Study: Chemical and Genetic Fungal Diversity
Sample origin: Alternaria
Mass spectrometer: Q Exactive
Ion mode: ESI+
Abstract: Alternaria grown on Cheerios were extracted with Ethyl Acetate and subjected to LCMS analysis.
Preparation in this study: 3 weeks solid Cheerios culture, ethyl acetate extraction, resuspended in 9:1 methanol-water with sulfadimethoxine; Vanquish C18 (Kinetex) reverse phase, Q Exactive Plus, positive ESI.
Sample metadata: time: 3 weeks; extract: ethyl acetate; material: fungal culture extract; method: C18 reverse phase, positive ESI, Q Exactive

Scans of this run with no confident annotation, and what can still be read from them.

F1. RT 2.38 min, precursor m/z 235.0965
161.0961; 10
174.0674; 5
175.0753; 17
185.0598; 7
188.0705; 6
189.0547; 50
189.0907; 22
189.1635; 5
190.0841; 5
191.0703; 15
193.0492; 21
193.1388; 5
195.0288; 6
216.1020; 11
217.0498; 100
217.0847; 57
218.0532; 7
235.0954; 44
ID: Likely formula C13H14O4 ([M+H]+, ion C13H15O4+).

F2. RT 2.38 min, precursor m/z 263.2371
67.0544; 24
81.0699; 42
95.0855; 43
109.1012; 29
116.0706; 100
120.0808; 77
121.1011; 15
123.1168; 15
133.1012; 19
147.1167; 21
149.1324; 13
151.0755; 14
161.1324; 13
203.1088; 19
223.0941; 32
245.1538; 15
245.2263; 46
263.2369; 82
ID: Losses from the precursor: H2O to 245.2263. Fragments with one fitting formula: 161.1324 C12H17+, 149.1324 C11H17+, 147.1167 C11H15+, 133.1012 C10H13+, 123.1168 C9H15+, 121.1011 C9H13+, 109.1012 C8H13+, 95.0855 C7H11+, 81.0699 C6H9+, 67.0544 C5H7+.

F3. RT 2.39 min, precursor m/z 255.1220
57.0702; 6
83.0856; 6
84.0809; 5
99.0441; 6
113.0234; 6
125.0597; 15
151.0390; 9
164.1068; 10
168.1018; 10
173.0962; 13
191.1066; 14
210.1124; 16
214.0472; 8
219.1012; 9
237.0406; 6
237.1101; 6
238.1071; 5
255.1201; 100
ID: Losses from the precursor: 2 H2O to 219.1012, CH2O2 + H2O to 191.1066. Fragments with one fitting formula: 164.1068 C10H14NO+, 125.0597 C7H9O2+, 113.0234 C5H5O3+, 99.0441 C5H7O2+, 84.0809 C5H10N+, 83.0856 C6H11+, 57.0702 C4H9+.

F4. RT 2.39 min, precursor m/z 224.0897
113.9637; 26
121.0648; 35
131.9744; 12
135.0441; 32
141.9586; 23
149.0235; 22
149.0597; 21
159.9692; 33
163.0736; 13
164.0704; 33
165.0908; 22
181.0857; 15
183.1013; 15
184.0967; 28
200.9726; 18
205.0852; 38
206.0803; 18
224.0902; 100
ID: Composition C9H15NNaO4+; not identified further. Another ion of the same compound would help confirm this.

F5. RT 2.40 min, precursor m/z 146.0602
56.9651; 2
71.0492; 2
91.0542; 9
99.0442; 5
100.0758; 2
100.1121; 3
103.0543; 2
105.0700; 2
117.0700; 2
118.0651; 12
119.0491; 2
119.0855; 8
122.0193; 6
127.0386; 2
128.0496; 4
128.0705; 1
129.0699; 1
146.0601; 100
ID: Composition C9H8NO+; not identified further. May be an in-source fragment.

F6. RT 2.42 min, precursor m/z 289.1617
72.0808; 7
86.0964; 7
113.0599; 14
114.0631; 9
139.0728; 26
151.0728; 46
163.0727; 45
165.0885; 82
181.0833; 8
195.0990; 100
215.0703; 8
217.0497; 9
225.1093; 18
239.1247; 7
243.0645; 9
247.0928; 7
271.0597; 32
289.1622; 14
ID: Likely formula C10H20N6O4 ([M+H]+, ion C10H21N6O4+). Class: Organooxygen compounds.
Assigned peaks: 72.0808 C4H10N+; 86.0964 C5H12N+; 113.0599 C6H9O2+ (C4H12N6O2 lost); 195.0990 C7H11N6O+ (C3H10O3 lost); 225.1093 C8H13N6O2+ (C2H8O2 lost); 239.1247 C9H15N6O2+ (CH6O2 lost); 289.1622 C10H21N6O4+ precursor
Structure candidates for C10H20N6O4 [M+H]+, most likely first: COCNc1nc(NCOC)nc(N(CO)COC)n1: 0.33; COCN(CO)c1nc(N)nc(N(COC)COC)n1: 0.23; not listed: 0.44

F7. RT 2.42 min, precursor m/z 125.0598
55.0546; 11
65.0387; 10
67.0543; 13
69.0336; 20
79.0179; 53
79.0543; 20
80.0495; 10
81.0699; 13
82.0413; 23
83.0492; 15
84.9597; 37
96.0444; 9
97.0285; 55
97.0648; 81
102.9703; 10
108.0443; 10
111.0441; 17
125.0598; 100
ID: Likely formula C7H8O2 ([M+H]+, ion C7H9O2+).
Assigned peaks: 55.0546 C4H7+ (C3H2O2 lost); 65.0387 C5H5+ (C2H4O2 lost); 67.0543 C5H7+ (C2H2O2 lost); 69.0336 C4H5O+ (C3H4O lost); 79.0179 C5H3O+ (C2H6O lost); 79.0543 C6H7+ (CH2O2 lost); 81.0699 C6H9+ (CO2 lost); 83.0492 C5H7O+ (C2H2O lost); 97.0285 C5H5O2+ (C2H4 lost); 97.0648 C6H9O+ (CO lost); 111.0441 C6H7O2+ (CH2 lost); 125.0598 C7H9O2+ precursor
Structure candidates for C7H8O2 [M+H]+, most likely first: Gastrodigenin, OCc1ccc(O)cc1: 0.06; Methylhydroquinone, Cc1cc(O)ccc1O: 0.04; 3-hydroxybenzyl alcohol, OCc1cccc(O)c1: 0.04; not listed: 0.86

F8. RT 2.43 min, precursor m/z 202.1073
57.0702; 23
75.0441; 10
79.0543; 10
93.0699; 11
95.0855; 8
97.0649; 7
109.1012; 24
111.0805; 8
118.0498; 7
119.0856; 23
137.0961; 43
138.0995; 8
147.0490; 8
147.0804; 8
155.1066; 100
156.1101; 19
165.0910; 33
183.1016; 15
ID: Best ion formula, uncertain: C9H16NO4+.

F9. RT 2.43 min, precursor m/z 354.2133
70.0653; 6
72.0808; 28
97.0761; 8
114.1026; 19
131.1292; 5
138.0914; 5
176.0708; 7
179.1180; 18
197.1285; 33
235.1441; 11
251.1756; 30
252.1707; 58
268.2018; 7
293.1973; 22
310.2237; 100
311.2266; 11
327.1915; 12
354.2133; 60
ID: Best ion formula, uncertain: C16H28N5O4+.
Assigned peaks: 70.0653 C4H8N+; 72.0808 C4H10N+; 97.0761 C5H9N2+; 114.1026 C5H12N3+; 131.1292 C5H15N4+; 138.0914 C8H12NO+; 176.0708 C10H10NO2+ (C6H18N4O2 lost); 179.1180 C10H15N2O+ (C6H13N3O3 lost); 197.1285 C10H17N2O2+ (C6H11N3O2 lost); 235.1441 C13H19N2O2+ (C3H9N3O2 lost); 251.1756 C14H23N2O2+ (C2H5N3O2 lost); 252.1707 C13H22N3O2+ (C3H6N2O2 lost); 268.2018 C14H26N3O2+ (C2H2N2O2 lost); 293.1973 C15H25N4O2+ (CH3NO2 lost); 310.2237 C15H28N5O2+ (CO2 lost); 354.2133 C16H28N5O4+ precursor

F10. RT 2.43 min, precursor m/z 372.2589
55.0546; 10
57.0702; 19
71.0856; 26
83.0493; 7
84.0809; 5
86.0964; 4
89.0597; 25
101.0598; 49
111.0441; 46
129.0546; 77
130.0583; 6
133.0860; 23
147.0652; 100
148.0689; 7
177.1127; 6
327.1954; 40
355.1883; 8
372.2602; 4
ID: Likely formula C16H34O8 ([M+NH4]+, ion C16H38NO8+). Class: Organooxygen compounds. A better scan would help confirm this.
Assigned peaks: 55.0546 C4H7+; 57.0702 C4H9+; 71.0856 C5H11+; 83.0493 C5H7O+; 89.0597 C4H9O2+; 101.0598 C5H9O2+; 111.0441 C6H7O2+; 129.0546 C6H9O3+; 133.0860 C6H13O3+; 147.0652 C6H11O4+; 177.1127 C8H17O4+ (C8H21NO4 lost); 372.2602 C16H38NO8+ precursor
Structure candidates for C16H34O8 [M+NH4]+, most likely first: CCOCCOCCOCCOCCOCCOCCOCCO: 0.16; not listed: 0.84

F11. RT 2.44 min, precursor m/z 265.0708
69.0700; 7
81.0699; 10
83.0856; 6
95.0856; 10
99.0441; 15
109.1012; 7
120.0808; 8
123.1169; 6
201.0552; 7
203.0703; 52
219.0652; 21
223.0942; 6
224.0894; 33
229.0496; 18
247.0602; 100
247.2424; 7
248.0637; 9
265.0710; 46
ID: Likely formula C13H12O6 ([M+H]+, ion C13H13O6+).
Assigned peaks: 69.0700 C5H9+ (C8H4O6 lost); 81.0699 C6H9+ (C7H4O6 lost); 99.0441 C5H7O2+ (C8H6O4 lost); 201.0552 C12H9O3+ (CH2O2 + H2O lost); 203.0703 C12H11O3+ (CH2O3 lost); 219.0652 C12H11O4+ (CH2O2 lost); 229.0496 C13H9O4+ (2 H2O lost); 247.0602 C13H11O5+ (H2O lost); 265.0710 C13H13O6+ precursor

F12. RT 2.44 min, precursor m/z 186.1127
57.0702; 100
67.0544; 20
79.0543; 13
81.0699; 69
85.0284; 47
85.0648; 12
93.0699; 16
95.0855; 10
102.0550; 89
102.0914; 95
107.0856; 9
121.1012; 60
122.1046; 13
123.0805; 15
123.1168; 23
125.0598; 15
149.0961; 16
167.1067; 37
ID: Likely formula C9H15NO3 ([M+H]+, ion C9H16NO3+).
Assigned peaks: 57.0702 C4H9+ (C5H7NO3 lost); 67.0544 C5H7+ (C4H9NO3 lost); 79.0543 C6H7+ (C3H9NO3 lost); 81.0699 C6H9+ (C3H7NO3 lost); 85.0284 C4H5O2+ (C5H11NO lost); 85.0648 C5H9O+ (C4H7NO2 lost); 93.0699 C7H9+ (C2H7NO3 lost); 95.0855 C7H11+ (C2H5NO3 lost); 102.0550 C4H8NO2+ (C5H8O lost); 102.0914 C5H12NO+ (C4H4O2 lost); 107.0856 C8H11+ (CH5NO3 lost); 123.0805 C8H11O+ (CH5NO2 lost); 125.0598 C7H9O2+ (C2H7NO lost)
Structure candidates for C9H15NO3 [M+H]+, most likely first: CC(=O)CC(=O)NC(=O)CC(C)C (in silico): 0.07; 2-methyl-N-(3-oxobutanoyl)butanamide, CCC(C)C(=O)NC(=O)CC(C)=O: 0.06; N-(3-oxobutanoyl)pentanamide, CCCCC(=O)NC(=O)CC(C)=O: 0.04; not listed: 0.83

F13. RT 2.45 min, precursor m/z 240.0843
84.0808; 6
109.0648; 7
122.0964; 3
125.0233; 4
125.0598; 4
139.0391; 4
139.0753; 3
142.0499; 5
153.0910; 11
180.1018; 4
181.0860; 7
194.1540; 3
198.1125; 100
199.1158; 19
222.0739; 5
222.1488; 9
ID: Fragments with one fitting formula: 109.0648 C7H9O+, 84.0808 C5H10N+.

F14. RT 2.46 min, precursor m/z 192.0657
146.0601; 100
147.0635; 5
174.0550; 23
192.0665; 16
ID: [M+H]+ of C10H9NO3, probably (2-oxo-2,3-dihydro-1H-indol-3-yl)acetic acid, O=C(O)CC1C(O)=Nc2ccccc21. Class: Indoles and derivatives.
Assigned peaks: 146.0601 C9H8NO+ (CH2O2 lost); 174.0550 C10H8NO2+ (H2O lost); 192.0665 C10H10NO3+ precursor
Structure candidates for C10H9NO3 [M+H]+, most likely first: (2-oxo-2,3-dihydro-1H-indol-3-yl)acetic acid, O=C(O)CC1C(O)=Nc2ccccc21: 0.78; 4-hydroxy-1,2-dihydroquinoline-2-carboxylic acid, O=C(O)C1C=C(O)c2ccccc2N1: 0.03; not listed: 0.19

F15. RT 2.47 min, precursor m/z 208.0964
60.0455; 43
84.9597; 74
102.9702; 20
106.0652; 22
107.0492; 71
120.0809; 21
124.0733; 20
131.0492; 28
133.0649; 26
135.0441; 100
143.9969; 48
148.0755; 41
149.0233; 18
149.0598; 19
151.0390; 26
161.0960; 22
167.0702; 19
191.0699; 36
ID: Tentatively 3-acetamido-3-phenylpropanoic acid, CC(=O)NC(CC(=O)O)c1ccccc1 (C11H13NO3, [M+H]+).
Assigned peaks: 106.0652 C7H8N+ (C4H6O3 lost); 107.0492 C7H7O+ (C4H7NO2 lost); 120.0809 C8H10N+ (C3H4O3 lost); 131.0492 C9H7O+ (C2H7NO2 lost); 133.0649 C9H9O+ (C2H5NO2 lost); 135.0441 C8H7O2+ (C3H7NO lost); 148.0755 C9H10NO+ (C2H4O2 lost); 149.0233 C8H5O3+ (C3H9N lost); 149.0598 C9H9O2+ (C2H5NO lost); 151.0390 C8H7O3+ (C3H7N lost); 167.0702 C9H11O3+ (C2H3N lost); 191.0699 C11H11O3+ (NH3 lost)
Structure candidates for C11H13NO3 [M+H]+, most likely first: 3-acetamido-3-phenylpropanoic acid, CC(=O)NC(CC(=O)O)c1ccccc1: 0.56; not listed: 0.44

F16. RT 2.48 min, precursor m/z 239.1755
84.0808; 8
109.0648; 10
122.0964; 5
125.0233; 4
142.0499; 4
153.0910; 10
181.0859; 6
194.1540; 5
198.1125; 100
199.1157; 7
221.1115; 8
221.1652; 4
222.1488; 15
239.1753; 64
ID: Losses from the precursor: NH3 to 222.1488. Fragments with one fitting formula: 109.0648 C7H9O+, 84.0808 C5H10N+.

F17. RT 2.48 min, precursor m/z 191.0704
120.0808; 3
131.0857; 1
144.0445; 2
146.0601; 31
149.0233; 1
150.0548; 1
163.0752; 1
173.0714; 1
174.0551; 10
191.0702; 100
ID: Reads as calcium adduct ion (CaC5H15N2O3+).

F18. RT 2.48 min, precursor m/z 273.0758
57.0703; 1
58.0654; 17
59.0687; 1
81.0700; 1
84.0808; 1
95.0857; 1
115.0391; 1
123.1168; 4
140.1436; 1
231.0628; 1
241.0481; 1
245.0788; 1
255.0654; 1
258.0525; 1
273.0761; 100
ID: Best ion formula, uncertain: C15H13O5+.

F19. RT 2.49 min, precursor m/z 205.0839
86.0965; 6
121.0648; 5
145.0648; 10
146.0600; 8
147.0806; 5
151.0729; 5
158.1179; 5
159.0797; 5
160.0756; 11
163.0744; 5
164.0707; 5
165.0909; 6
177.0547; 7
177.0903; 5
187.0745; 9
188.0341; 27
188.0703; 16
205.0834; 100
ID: Losses from the precursor: H2O to 187.0745, C2H2O to 163.0744. Fragments with one fitting formula: 121.0648 C8H9O+, 86.0965 C5H12N+.

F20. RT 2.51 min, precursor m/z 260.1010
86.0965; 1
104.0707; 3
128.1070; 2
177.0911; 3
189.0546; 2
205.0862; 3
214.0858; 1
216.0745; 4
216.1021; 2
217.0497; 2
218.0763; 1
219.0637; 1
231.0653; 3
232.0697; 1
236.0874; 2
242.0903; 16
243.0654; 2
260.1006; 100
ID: Best ion formula, uncertain: C11H15N3NaO3+. Another ion of the same compound would help confirm this.
Assigned peaks: 86.0965 C5H12N+ (C6H3N2NaO3 lost); 104.0707 C4H10NO2+ (C7H5N2NaO lost); 128.1070 C7H14NO+ (C4HN2NaO2 lost); 216.0745 C9H11N3NaO2+ (C2H4O lost); 242.0903 C11H13N3NaO2+ (H2O lost); 260.1006 C11H15N3NaO3+ precursor

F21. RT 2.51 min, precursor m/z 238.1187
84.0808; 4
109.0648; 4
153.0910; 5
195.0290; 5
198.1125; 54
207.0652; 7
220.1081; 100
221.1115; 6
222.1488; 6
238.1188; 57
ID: Best ion formula, uncertain: C11H16N3O3+. A better scan would help confirm this.
Assigned peaks: 84.0808 C5H10N+ (C6H6N2O3 lost); 109.0648 C7H9O+ (C4H7N3O2 lost); 153.0910 C9H13O2+ (C2H3N3O lost); 198.1125 C10H16NO3+ (CN2 lost); 220.1081 C11H14N3O2+ (H2O lost); 238.1188 C11H16N3O3+ precursor

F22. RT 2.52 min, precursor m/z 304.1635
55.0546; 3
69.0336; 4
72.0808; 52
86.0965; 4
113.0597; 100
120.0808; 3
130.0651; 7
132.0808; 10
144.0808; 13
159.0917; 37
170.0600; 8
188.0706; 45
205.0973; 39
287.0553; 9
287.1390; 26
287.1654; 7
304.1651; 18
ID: Ranked ion formulas (unconfirmed): C14H23N3NaO3+ (score 0.15, explains 83%). Fragments with one fitting formula: 132.0808 C9H10N+, 113.0597 C6H9O2+, 72.0808 C4H10N+.

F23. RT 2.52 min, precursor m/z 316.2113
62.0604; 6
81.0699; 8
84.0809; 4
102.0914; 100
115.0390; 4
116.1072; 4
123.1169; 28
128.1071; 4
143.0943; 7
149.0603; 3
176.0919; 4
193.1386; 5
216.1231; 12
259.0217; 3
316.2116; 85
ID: [M+H]+ of C16H29NO5; a weak lead is COC(=O)CCC(=O)OCCN1C(C)(C)CC(O)CC1(C)C or something close to it.
Assigned peaks: 62.0604 C2H8NO+; 81.0699 C6H9+; 84.0809 C5H10N+; 102.0914 C5H12NO+; 116.1072 C6H14NO+; 123.1169 C9H15+ (C7H15NO5 lost); 216.1231 C10H18NO4+ (C6H12O lost); 316.2116 C16H30NO5+ precursor
Structure candidates for C16H29NO5 [M+H]+, most likely first: COC(=O)CCC(=O)OCCN1C(C)(C)CC(O)CC1(C)C: 0.20; C=C(CC(=O)OC)OOCCN1C(C)(C)CC(O)CC1(C)C: 0.06; COC(=O)CCC(=O)OCCN1C(C)(C)CCC(O)C1(C)C: 0.05; COC(=O)CCC(=O)OC1CC(C)(C)N(CCO)C(C)(C)C1 (in silico): 0.03; not listed: 0.66

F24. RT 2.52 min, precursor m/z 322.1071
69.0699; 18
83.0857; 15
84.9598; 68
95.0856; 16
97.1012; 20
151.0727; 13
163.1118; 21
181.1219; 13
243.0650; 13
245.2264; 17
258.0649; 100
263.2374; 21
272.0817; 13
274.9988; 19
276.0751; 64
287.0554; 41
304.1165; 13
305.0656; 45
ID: Fragments with one fitting formula: 97.1012 C7H13+, 95.0856 C7H11+, 83.0857 C6H11+, 69.0699 C5H9+.

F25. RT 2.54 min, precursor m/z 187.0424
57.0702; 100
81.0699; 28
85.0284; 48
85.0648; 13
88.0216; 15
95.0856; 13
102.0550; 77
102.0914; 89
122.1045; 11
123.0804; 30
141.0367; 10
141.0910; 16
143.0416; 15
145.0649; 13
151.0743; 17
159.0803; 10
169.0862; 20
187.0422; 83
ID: Losses from the precursor: CH2O2 to 141.0367. Fragments with one fitting formula: 123.0804 C8H11O+, 95.0856 C7H11+, 85.0648 C5H9O+, 85.0284 C4H5O2+, 81.0699 C6H9+, 57.0702 C4H9+.
